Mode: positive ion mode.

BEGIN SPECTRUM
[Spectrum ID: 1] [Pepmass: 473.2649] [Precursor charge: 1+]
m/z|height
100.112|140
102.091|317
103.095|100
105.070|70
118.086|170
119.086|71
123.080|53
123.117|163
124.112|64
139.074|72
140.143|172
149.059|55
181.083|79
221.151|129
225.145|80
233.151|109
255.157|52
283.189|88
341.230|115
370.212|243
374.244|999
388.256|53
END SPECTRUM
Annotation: Low-mass fragments fit 140.143 C9H18N+, 124.112 C8H14N+, 123.117 C9H15+, 119.086 C9H11+, 118.086 C5H12NO2+, 105.070 C8H9+, 100.112 C6H14N+. Elutes at 8.8 min.

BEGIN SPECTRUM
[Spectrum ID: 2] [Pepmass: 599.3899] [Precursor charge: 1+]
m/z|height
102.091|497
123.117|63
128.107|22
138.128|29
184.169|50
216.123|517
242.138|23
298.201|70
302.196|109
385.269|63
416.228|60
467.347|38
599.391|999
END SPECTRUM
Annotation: Ranked ion formulas (unconfirmed): C31H55N2O9+ (score 0.09, explains 98%). Low-mass fragments fit 138.128 C9H16N+, 123.117 C9H15+. Elutes at 8.9 min.

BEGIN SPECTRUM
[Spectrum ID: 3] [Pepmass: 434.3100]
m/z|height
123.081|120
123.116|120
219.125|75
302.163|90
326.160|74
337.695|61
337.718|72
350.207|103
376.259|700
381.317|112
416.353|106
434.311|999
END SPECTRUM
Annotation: Low-mass fragments fit 123.116 C9H15+, 123.081 C8H11O+. Elutes at 9.0 min.

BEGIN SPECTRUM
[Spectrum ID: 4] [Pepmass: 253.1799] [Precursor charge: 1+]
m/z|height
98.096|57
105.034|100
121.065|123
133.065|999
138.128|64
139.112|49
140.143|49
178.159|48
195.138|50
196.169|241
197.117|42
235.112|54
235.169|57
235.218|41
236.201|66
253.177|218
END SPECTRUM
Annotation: Best ion formula, uncertain: C15H25O3+. This spectrum alone may not be enough to confirm it. Elutes at 9.1 min.
Peaks: 253.177 precursor; 235.169 C15H23O2+ loss of H2O; 197.117 C11H17O3+ loss of C4H8; 195.138 C12H19O2+ loss of C3H6O; 139.112 C9H15O+ loss of C6H10O2; 133.065 C9H9O+ loss of C6H16O2; 121.065 C8H9O+ loss of C7H16O2; 105.034 C7H5O+ loss of C8H20O2

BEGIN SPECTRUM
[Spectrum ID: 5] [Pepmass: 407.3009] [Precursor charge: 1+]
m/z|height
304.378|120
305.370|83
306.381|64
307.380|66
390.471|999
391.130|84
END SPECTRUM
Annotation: Best ion formula, uncertain: C22H39N4O3+. This scan alone may not settle the call. Some main peaks are unassigned, so the spectrum may be mixed. Elutes at 9.1 min.

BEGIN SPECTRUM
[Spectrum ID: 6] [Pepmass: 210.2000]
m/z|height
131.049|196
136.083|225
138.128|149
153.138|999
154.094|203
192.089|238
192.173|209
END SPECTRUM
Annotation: Unknown. Elutes at 9.1 min.

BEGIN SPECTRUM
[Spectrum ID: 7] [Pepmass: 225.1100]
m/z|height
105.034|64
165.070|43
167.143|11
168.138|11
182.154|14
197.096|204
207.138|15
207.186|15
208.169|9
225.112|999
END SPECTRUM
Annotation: Best ion formula, uncertain: C12H17O4+. This spectrum alone may not be enough to confirm it. Elutes at 9.1 min.

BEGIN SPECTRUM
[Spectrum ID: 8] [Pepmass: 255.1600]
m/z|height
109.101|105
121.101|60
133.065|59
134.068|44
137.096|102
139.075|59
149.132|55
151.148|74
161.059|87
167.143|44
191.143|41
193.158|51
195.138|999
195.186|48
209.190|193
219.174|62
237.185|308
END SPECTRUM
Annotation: Best ion formula, uncertain: C14H23O4+. This scan alone may not settle the call. Elutes at 9.1 min.
Peaks: 195.138 C12H19O2+ loss of C2H4O2; 193.158 C13H21O+ loss of CH2O3; 191.143 C13H19O+ loss of CH2O2 + H2O; 167.143 C11H19O+ loss of C3H4O3; 151.148 C11H19+ loss of C3H4O4; 149.132 C11H17+ loss of C3H6O4; 139.075 C8H11O2+ loss of C6H12O2; 137.096 C9H13O+ loss of C5H10O3; 133.065 C9H9O+ loss of C5H14O3; 121.101 C9H13+ loss of C5H10O4; 109.101 C8H13+ loss of C6H10O4

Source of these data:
Organism or sample type: Homo sapiens
MS platform: LTQ Orbitrap Velos
Preparation in this study: MPLEx chloroform/methanol extraction of cell monolayers; lipid (organic) phase analysed by LC-MS/MS on an LTQ Orbitrap Velos, positive mode, HSS T3 column.
Treatment: mock infection
Material: primary human airway epithelial cells
Method: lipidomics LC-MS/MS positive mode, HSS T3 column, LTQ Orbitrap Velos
Time: 48 h
Study: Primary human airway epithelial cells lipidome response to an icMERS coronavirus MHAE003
